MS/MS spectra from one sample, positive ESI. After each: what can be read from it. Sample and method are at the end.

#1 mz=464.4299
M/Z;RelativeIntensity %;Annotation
74.099;76;
88.114;9;
133.082;3;
149.022;3;
195.125;9;
343.012;6;
377.219;3;
391.390;3;
419.312;5;
431.078;7;
446.378;4;
447.119;4;
447.403;100;C26H55O5+ (loss of NH3)
464.433;67;precursor
Annotation: [M+NH4]+ of C26H54O5; a weak lead is 2-[2-[2-(2-octadecoxyethoxy)ethoxy]ethoxy]ethanol, CCCCCCCCCCCCCCCCCCOCCOCCOCCOCCO or something close to it. (p = 0.60). RT 4.5 min.
Ranked candidates for C26H54O5 [M+NH4]+: 2-[2-[2-(2-octadecoxyethoxy)ethoxy]ethoxy]ethanol, CCCCCCCCCCCCCCCCCCOCCOCCOCCOCCO 60%; not listed 40%

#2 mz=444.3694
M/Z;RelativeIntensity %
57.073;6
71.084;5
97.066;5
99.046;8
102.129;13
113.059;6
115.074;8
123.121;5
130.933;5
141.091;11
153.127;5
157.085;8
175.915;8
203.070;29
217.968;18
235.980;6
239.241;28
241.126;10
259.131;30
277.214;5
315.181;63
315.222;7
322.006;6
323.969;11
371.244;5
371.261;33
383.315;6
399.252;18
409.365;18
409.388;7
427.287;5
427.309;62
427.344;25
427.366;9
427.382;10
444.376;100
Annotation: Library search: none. No formula scored well. Losses from the precursor: NH3 to 427.344. Fragments with one fitting formula: 71.084 C5H11+. RT 4.3 min.

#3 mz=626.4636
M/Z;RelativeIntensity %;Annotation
88.114;3;
433.406;100;C29H53O2+ (loss of C6H11NO6)
457.380;3;
457.408;5;C31H53O2+ (loss of C4H11NO6)
475.419;5;
497.394;3;
499.449;6;C34H59O2+ (loss of CH5NO6)
566.188;3;
566.282;5;
573.407;8;
609.431;8;
626.468;33;precursor
Annotation: C35H64NO8+; most likely C35H60O8 as [M+NH4]+. No structure assigned. (p = 0.80). RT 4.6 min.
Ranked candidates for C35H60O8 [M+NH4]+: CCCCCCCCCCCCCCCCCCCCCCCc1cc(O)cc(OC2OC(C(=O)O)C(O)C(O)C2O)c1 (in silico) 14%; CCCCCCCCCCCCCCCCCCCCCc1cc(OC)c(C)c(OC2OC(C(=O)O)C(O)C(O)C2O)c1 (in silico) 3%; not listed 83%

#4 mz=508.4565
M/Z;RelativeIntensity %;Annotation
88.111;5;
89.059;4;
102.130;3;
118.125;12;
133.085;6;
239.142;9;
239.157;4;
341.346;5;
435.236;3;
448.300;3;
473.247;4;
491.431;100;C28H59O6+ (loss of NH3)
508.455;84;precursor
Annotation: [M+NH4]+ of C28H58O6; a weak lead is 2-[2-[2-[2-(2-octadecoxyethoxy)ethoxy]ethoxy]ethoxy]ethanol, CCCCCCCCCCCCCCCCCCOCCOCCOCCOCCOCCO or something close to it. Class: Organooxygen compounds. (p = 0.52). RT 4.5 min.
Ranked candidates for C28H58O6 [M+NH4]+: 2-[2-[2-[2-(2-octadecoxyethoxy)ethoxy]ethoxy]ethoxy]ethanol, CCCCCCCCCCCCCCCCCCOCCOCCOCCOCCOCCO 52%; CC(C)CCCCCCCCCCCCCCCOCCOCCOCCOCCOCCO 3%; not listed 45%

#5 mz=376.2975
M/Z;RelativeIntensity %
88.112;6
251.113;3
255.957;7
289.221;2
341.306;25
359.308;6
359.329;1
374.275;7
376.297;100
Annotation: Tentative composition C22H43KNO+. This ion alone may not settle the call. RT 4.5 min.

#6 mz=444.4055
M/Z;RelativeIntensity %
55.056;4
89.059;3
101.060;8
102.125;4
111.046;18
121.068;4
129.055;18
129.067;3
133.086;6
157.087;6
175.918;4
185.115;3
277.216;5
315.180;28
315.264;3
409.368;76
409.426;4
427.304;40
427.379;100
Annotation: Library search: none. No formula scored well. Losses from the precursor: NH3 to 427.379, H2O + NH3 to 409.368. Fragments with one fitting formula: 111.046 C6H7O2+. RT 4.7 min.

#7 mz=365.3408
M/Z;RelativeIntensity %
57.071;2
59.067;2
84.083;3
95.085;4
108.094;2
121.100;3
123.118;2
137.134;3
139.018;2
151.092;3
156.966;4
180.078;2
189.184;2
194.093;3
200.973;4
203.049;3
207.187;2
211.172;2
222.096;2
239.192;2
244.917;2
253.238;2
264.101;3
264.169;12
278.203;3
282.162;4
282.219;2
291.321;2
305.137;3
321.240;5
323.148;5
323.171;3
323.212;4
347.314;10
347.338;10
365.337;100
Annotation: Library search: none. No formula scored well. Fragments with one fitting formula: 137.134 C10H17+, 123.118 C9H15+, 57.071 C4H9+. RT 4.6 min.

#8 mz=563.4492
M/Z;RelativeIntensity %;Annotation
59.063;5;
88.113;7;C5H14N+
173.079;16;
207.114;7;C11H15N2O2+
224.136;9;
308.198;63;C16H26N3O3+
379.284;5;C23H39O4+ (loss of C9H20N4)
419.380;3;
462.237;3;
462.379;6;
480.251;5;
528.424;9;
531.414;15;
546.424;100;C32H56N3O4+ (loss of NH3)
Annotation: Tentative composition C32H59N4O4+. (p = 0.62). RT 4.8 min.

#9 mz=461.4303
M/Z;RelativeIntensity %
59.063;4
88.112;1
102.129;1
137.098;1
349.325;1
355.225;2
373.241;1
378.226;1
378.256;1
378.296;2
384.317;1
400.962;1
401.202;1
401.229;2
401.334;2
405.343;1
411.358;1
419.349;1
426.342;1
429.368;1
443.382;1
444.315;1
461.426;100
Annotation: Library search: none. No formula scored well. Fragments with one fitting formula: 137.098 C9H13O+, 102.129 C6H16N+, 88.112 C5H14N+. RT 4.8 min.

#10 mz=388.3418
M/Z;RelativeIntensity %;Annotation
71.088;5;
83.050;6;C5H7O+
88.113;6;
100.114;4;
101.062;12;
111.044;19;C6H7O2+
129.055;55;C6H9O3+
147.065;15;C6H11O4+
241.180;19;
259.190;24;C14H27O4+ (*OC(=O)CCCCC(=O)OCC(CC)CCCC)
353.347;11;
371.227;17;
371.315;100;C22H43O4+ (loss of NH3)
Annotation: [M+NH4]+ of C22H42O4, probably Di(2-ethylhexyl) adipate, CCCCC(CC)COC(=O)CCCCC(=O)OCC(CC)CCCC. Class: Fatty Acyls. (p = 0.83). RT 4.2 min.
Ranked candidates for C22H42O4 [M+NH4]+: Di(2-ethylhexyl) adipate, CCCCC(CC)COC(=O)CCCCC(=O)OCC(CC)CCCC 83%; Dioctyl adipate, CCCCCCCCOC(=O)CCCCC(=O)OCCCCCCCC 7%; not listed 10%

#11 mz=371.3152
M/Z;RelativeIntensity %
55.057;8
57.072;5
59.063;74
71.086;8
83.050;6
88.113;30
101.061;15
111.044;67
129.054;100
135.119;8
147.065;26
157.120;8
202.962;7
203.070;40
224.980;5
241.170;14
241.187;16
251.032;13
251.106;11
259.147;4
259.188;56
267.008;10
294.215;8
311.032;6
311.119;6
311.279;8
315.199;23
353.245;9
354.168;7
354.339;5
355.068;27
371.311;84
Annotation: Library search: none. No formula scored well. Fragments with one fitting formula: 101.061 C5H9O2+, 88.113 C5H14N+, 71.086 C5H11+. RT 4.2 min.

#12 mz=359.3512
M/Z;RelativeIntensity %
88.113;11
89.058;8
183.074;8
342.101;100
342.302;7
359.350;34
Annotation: The ion is C22H47O3+. This ion alone may not settle the call. RT 4.8 min.

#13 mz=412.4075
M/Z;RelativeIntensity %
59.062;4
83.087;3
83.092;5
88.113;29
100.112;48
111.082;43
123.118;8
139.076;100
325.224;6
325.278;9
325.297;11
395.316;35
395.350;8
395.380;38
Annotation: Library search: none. No formula scored well. Fragments with one fitting formula: 123.118 C9H15+, 111.082 C7H11O+, 100.112 C6H14N+, 88.113 C5H14N+. RT 4.8 min.

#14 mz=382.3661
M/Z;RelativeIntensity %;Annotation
57.075;4;
85.104;4;
88.113;4;
99.123;3;
113.060;4;C6H9O2+
123.116;4;C9H15+
151.147;4;
267.234;5;C17H31O2+ (loss of C7H17N)
281.254;3;
347.330;12;C24H43O+ (loss of H2O + NH3)
365.344;100;C24H45O2+ (loss of NH3)
382.367;17;precursor
Annotation: C24H48NO2+; most likely C24H44O2 as [M+NH4]+. No structure assigned. (p = 0.80). RT 4.5 min.

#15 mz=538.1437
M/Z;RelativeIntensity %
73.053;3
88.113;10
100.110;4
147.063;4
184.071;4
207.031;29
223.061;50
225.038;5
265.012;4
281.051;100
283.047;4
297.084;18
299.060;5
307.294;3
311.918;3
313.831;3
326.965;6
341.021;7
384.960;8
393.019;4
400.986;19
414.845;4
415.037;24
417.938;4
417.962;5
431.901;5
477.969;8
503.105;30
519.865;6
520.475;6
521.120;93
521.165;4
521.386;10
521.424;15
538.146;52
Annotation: Reads as siloxane background ion. (p = 0.95). RT 4.6 min.

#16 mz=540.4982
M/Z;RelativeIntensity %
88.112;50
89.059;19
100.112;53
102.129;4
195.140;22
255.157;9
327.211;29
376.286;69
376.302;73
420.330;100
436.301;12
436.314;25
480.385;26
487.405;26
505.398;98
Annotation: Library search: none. No formula scored well. Fragments with one fitting formula: 100.112 C6H14N+, 89.059 C4H9O2+, 88.112 C5H14N+. Possible markers: 89.059 (polyethylene glycol unit). RT 4.5 min.

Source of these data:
Sample origin: Mus musculus
Run details: material: plasma; enos background: +/+; genotype: db/db; health: diabetic
Project: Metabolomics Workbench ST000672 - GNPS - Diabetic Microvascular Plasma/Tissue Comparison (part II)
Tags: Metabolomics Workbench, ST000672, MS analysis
